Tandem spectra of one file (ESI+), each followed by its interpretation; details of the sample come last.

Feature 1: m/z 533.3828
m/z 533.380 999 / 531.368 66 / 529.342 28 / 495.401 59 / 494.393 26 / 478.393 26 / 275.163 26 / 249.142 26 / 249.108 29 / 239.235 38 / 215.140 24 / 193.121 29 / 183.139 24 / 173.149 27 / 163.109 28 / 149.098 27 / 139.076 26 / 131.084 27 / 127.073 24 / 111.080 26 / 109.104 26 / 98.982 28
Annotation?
Best ion formula, uncertain: C24H57N2O8S+. This ion alone may not settle the call. RT 8.7 min.

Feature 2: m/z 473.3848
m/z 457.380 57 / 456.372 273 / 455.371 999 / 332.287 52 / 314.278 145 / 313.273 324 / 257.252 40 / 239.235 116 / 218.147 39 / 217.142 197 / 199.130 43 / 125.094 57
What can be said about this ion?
Best ion formula, uncertain: C27H53O6+. RT 7.9 min.
Assigned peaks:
- m/z 455.371 C27H51O5+
- m/z 313.273 C19H37O3+
- m/z 239.235 C16H31O+
- m/z 217.142 C11H21O4+
- m/z 199.130 C11H19O3+
- m/z 125.094 C8H13O+

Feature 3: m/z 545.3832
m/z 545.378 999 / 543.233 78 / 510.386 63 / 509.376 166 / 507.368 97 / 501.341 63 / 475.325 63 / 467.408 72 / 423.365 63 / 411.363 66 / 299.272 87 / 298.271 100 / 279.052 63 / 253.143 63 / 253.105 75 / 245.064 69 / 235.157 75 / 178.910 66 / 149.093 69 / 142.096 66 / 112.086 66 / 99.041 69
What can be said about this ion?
Best ion formula, uncertain: C28H58KO7+. This ion alone may not settle the call. RT 8.0 min.

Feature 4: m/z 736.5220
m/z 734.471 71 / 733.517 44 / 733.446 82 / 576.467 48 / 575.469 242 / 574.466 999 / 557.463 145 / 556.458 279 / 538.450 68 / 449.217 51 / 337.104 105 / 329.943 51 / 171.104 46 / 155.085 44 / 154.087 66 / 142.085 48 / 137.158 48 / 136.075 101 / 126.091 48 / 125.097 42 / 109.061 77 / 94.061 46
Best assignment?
Best ion formula, uncertain: C36H75NNaO12+. This ion alone may not settle the call. RT 7.5 min.
Assigned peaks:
- m/z 574.466 C32H64NO7+
- m/z 155.085 C12H11+
- m/z 154.087 C8H12NO2+
- m/z 142.085 C7H12NO2+
- m/z 136.075 C8H10NO+
- m/z 126.091 C7H12NO+
- m/z 125.097 C8H13O+
- m/z 109.061 C5H10NaO+
- m/z 94.061 C4H9NNa+

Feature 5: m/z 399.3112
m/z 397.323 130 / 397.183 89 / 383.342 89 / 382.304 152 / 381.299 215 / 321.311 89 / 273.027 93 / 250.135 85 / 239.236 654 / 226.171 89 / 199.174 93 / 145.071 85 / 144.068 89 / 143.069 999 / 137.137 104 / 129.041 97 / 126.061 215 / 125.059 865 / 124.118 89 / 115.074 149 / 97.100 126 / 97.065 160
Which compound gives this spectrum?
Likely formula C23H42O5 ([M+H]+, ion C23H43O5+). RT 7.8 min.
Assigned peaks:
- m/z 381.299 C23H41O4+
- m/z 321.311 C22H41O+
- m/z 239.236 C16H31O+
- m/z 143.069 C7H11O3+
- m/z 125.059 C7H9O2+
- m/z 115.074 C6H11O2+
- m/z 97.100 C7H13+
- m/z 97.065 C6H9O+

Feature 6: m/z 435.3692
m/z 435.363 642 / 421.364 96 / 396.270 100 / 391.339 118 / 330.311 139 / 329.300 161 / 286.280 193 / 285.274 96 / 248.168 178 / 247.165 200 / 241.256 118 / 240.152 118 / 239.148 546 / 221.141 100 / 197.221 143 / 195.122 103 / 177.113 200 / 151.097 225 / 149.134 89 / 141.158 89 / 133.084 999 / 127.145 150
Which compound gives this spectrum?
Likely formula C24H50O6 ([M+H]+, ion C24H51O6+). RT 7.4 min.
Possible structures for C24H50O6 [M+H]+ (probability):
- 48% CCCCCCCCCCCCCCOCCOCCOCCOCCOCCO
- 52% other
Assigned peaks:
- m/z 435.363 precursor
- m/z 391.339 C22H47O5+
- m/z 329.300 C20H41O3+
- m/z 285.274 C18H37O2+
- m/z 239.148 C10H23O6+
- m/z 195.122 C8H19O5+
- m/z 151.097 C6H15O4+
- m/z 127.145 C9H19+

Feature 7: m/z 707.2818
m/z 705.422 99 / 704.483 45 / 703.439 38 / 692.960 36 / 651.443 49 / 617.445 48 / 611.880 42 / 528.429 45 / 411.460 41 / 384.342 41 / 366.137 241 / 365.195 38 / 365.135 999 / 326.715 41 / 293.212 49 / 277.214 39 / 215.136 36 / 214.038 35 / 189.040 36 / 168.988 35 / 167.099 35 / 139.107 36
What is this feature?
Tentatively Di(propylene glycol) dibenzoate, CC(COCC(C)OC(=O)c1ccccc1)OC(=O)c1ccccc1 or a related isomer (C20H22O5, [2M+Na]+). This ion alone may not settle the call. RT 7.0 min.

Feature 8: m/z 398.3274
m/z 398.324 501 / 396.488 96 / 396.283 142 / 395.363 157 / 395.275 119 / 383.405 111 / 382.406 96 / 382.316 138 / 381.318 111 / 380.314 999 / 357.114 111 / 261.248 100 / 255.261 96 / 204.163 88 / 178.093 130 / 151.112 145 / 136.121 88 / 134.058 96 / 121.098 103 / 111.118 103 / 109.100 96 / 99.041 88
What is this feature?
Best ion formula, uncertain: C23H44NO4+. RT 7.6 min.
Assigned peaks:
- m/z 398.324 precursor
- m/z 380.314 C23H42NO3+
- m/z 151.112 C10H15O+
- m/z 134.058 C8H8NO+
- m/z 111.118 C8H15+
- m/z 109.100 C8H13+

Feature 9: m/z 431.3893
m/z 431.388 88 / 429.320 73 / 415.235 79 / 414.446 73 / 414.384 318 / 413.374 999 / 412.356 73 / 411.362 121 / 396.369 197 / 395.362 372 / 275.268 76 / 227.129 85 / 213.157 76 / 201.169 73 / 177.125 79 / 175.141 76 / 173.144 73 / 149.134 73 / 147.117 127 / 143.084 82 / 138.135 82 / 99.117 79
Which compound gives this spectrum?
Best ion formula, uncertain: C29H51O2+. RT 7.9 min.
Assigned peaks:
- m/z 431.388 precursor
- m/z 413.374 C29H49O+
- m/z 395.362 C29H47+
- m/z 275.268 C20H35+
- m/z 177.125 C12H17O+
- m/z 147.117 C11H15+
- m/z 143.084 C11H11+
- m/z 99.117 C7H15+

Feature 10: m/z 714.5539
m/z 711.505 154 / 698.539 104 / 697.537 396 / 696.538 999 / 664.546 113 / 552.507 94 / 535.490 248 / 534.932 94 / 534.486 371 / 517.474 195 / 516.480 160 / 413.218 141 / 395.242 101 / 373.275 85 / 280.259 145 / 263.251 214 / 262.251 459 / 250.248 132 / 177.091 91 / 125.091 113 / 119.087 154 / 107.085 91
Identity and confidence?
Likely the lipid HexCer 34:2;O3 (C40H75NO9, [M+H]+). RT 8.7 min.
Assigned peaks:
- m/z 696.538 C40H74NO8+
- m/z 552.507 C38H66NO+
- m/z 534.486 C34H64NO3+
- m/z 280.259 C18H34NO+
- m/z 262.251 C18H32N+
- m/z 250.248 C17H32N+
- m/z 177.091 C11H13O2+
- m/z 107.085 C8H11+

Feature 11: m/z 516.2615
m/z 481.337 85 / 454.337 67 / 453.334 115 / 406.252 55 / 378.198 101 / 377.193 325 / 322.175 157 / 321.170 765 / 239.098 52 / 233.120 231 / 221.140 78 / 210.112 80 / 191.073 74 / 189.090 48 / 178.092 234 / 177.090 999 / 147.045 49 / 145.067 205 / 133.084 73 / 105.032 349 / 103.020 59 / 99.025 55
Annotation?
Best ion formula, uncertain: C28H38NO8+. A better scan would help confirm this. RT 6.8 min.
Assigned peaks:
- m/z 377.193 C21H29O6+
- m/z 210.112 C11H16NO3+
- m/z 189.090 C12H13O2+
- m/z 177.090 C11H13O2+
- m/z 105.032 C7H5O+

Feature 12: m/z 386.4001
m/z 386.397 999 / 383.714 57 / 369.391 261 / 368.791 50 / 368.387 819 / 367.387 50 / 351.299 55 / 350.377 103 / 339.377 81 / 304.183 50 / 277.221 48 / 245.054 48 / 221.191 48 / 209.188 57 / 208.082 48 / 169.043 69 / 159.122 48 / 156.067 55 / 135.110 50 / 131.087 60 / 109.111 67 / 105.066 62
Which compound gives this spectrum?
Best ion formula, uncertain: C24H52NO2+. RT 7.1 min.
Assigned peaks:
- m/z 386.397 precursor
- m/z 368.387 C24H50NO+
- m/z 350.377 C24H48N+
- m/z 209.188 C14H25O+

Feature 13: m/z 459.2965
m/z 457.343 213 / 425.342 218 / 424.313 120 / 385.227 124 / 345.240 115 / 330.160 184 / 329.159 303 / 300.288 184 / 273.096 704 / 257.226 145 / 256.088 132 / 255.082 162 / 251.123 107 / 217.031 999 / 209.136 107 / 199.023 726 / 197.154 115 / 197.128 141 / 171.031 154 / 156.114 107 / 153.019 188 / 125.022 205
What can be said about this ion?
Best ion formula, uncertain: C24H43O8+. RT 7.5 min.
Possible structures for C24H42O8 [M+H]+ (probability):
- 18% tetratert-butyl butane-1,2,3,4-tetracarboxylate, CC(C)(C)OC(=O)CC(C(=O)OC(C)(C)C)C(CC(=O)OC(C)(C)C)C(=O)OC(C)(C)C
- 5% tetrakis(2-methylpropyl) butane-1,2,3,4-tetracarboxylate, CC(C)COC(=O)CC(C(=O)OCC(C)C)C(CC(=O)OCC(C)C)C(=O)OCC(C)C
- 4% tetrabutyl butane-1,2,3,4-tetracarboxylate, CCCCOC(=O)CC(C(=O)OCCCC)C(CC(=O)OCCCC)C(=O)OCCCC
- 3% tetratert-butyl butane-1,1,4,4-tetracarboxylate, CC(C)(C)OC(=O)C(CCC(C(=O)OC(C)(C)C)C(=O)OC(C)(C)C)C(=O)OC(C)(C)C
- 70% other
Assigned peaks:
- m/z 345.240 C22H33O3+
- m/z 329.159 C16H25O7+
- m/z 273.096 C12H17O7+
- m/z 251.123 C14H19O4+
- m/z 217.031 C8H9O7+
- m/z 209.136 C9H21O5+
- m/z 199.023 C8H7O6+
- m/z 197.154 C12H21O2+
- m/z 153.019 C7H5O4+
- m/z 125.022 C6H5O3+

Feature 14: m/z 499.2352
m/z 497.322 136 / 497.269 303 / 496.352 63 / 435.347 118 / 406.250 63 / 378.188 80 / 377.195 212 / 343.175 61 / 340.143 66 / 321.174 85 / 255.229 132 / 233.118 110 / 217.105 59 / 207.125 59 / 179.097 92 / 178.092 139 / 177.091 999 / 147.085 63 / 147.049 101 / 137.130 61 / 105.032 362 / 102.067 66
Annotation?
Best ion formula, uncertain: C28H35O8+. This ion alone may not settle the call. RT 6.8 min.
Assigned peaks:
- m/z 377.195 C21H29O6+
- m/z 343.175 C17H27O7+
- m/z 217.105 C10H17O5+
- m/z 177.091 C11H13O2+
- m/z 137.130 C10H17+
- m/z 105.032 C7H5O+

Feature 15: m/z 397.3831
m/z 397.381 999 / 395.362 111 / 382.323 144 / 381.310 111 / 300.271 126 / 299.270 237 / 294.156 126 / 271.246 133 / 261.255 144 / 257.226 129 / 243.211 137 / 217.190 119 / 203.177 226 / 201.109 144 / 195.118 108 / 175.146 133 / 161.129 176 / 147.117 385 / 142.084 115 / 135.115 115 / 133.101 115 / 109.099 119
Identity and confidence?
Best ion formula, uncertain: C29H49+. RT 8.4 min.

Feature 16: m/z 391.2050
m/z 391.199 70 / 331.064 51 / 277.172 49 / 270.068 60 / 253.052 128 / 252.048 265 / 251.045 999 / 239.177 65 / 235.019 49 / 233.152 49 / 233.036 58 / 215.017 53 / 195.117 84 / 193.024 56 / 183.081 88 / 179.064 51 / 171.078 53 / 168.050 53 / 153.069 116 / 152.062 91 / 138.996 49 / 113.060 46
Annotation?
[M+H]+ of C22H31O4P; probably Isodecyl diphenyl phosphate, CC(C)CCCCCCCOP(=O)(Oc1ccccc1)Oc1ccccc1 or a near isomer. Likely class: Organic phosphoric acids and derivatives. RT 7.5 min.
Possible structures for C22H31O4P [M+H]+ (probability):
- 43% Isodecyl diphenyl phosphate, CC(C)CCCCCCCOP(=O)(Oc1ccccc1)Oc1ccccc1
- 11% diphenyl 2-propylheptyl phosphate, CCCCCC(CCC)COP(=O)(Oc1ccccc1)Oc1ccccc1
- 6% decyl diphenyl phosphate, CCCCCCCCCCOP(=O)(Oc1ccccc1)Oc1ccccc1
- 40% other
Assigned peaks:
- m/z 391.199 precursor
- m/z 251.045 C12H12O4P+
- m/z 233.036 C12H10O3P+
- m/z 195.117 C15H15+
- m/z 153.069 C12H9+

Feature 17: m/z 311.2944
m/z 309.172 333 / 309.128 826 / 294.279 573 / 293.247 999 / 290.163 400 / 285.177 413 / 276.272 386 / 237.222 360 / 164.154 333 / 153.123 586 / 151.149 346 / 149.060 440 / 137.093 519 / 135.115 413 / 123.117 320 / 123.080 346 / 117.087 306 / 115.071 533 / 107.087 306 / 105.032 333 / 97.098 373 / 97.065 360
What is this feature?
Best ion formula, uncertain: C20H39O2+. A better scan would help confirm this. Some main peaks are unassigned, so the spectrum may be mixed. RT 7.0 min.

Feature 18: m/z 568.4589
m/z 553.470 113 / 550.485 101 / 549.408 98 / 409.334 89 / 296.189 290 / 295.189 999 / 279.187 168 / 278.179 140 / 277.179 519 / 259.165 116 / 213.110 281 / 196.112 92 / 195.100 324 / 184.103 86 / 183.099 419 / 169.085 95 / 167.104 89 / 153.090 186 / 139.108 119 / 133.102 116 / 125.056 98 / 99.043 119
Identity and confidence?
Likely formula C33H58O6 ([M+NH4]+, ion C33H62NO6+). A better scan would help confirm this. RT 8.8 min.
Assigned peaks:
- m/z 295.189 C17H27O4+
- m/z 277.179 C17H25O3+
- m/z 259.165 C17H23O2+
- m/z 213.110 C11H17O4+
- m/z 196.112 C14H14N+
- m/z 195.100 C11H15O3+
- m/z 183.099 C10H15O3+
- m/z 169.085 C9H13O3+
- m/z 167.104 C10H15O2+
- m/z 153.090 C9H13O2+
- m/z 99.043 C5H7O2+

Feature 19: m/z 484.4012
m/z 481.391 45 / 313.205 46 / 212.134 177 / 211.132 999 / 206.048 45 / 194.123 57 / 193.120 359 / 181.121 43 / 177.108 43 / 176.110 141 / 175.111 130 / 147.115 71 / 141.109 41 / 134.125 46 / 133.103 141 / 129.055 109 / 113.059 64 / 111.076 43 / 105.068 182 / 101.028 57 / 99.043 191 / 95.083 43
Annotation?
Likely formula C28H50O5 ([M+NH4]+, ion C28H54NO5+). RT 8.4 min.
Assigned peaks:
- m/z 211.132 C12H19O3+
- m/z 193.120 C12H17O2+
- m/z 181.121 C11H17O2+
- m/z 175.111 C12H15O+
- m/z 147.115 C11H15+
- m/z 129.055 C6H9O3+
- m/z 113.059 C6H9O2+
- m/z 105.068 C8H9+
- m/z 99.043 C5H7O2+

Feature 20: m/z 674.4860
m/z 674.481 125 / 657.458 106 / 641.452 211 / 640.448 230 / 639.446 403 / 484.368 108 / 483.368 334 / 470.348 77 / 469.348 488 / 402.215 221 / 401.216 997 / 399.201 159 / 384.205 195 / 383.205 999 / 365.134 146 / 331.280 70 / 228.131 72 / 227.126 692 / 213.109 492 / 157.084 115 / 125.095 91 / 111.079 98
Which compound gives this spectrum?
Composition C36H68NO10+; not identified further. Likely class: Glycerolipids. RT 8.1 min.
Assigned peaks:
- m/z 674.481 precursor
- m/z 657.458 C36H65O10+
- m/z 639.446 C36H63O9+
- m/z 483.368 C28H51O6+
- m/z 470.348 C26H48NO6+
- m/z 469.348 C27H49O6+
- m/z 401.216 C20H33O8+
- m/z 331.280 C19H39O4+
- m/z 227.126 C12H19O4+
- m/z 213.109 C11H17O4+
- m/z 157.084 C8H13O3+
- m/z 125.095 C8H13O+
- m/z 111.079 C7H11O+

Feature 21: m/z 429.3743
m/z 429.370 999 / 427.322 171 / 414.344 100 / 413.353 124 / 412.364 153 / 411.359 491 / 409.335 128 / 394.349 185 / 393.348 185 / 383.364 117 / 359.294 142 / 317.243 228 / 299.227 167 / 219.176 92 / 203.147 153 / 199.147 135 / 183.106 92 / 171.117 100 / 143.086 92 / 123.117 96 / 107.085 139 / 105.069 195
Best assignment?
Best ion formula, uncertain: C29H49O2+. RT 7.6 min.

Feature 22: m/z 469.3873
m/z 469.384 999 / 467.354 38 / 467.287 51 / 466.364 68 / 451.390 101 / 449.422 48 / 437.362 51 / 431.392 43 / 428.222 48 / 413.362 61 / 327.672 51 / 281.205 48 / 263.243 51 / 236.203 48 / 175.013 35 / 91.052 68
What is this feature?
Best ion formula, uncertain: C26H54NaO5+. This ion alone may not settle the call. RT 8.7 min.

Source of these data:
Source: Homo sapiens
Mass spectrometer: maXis
Material: skin swab
Study: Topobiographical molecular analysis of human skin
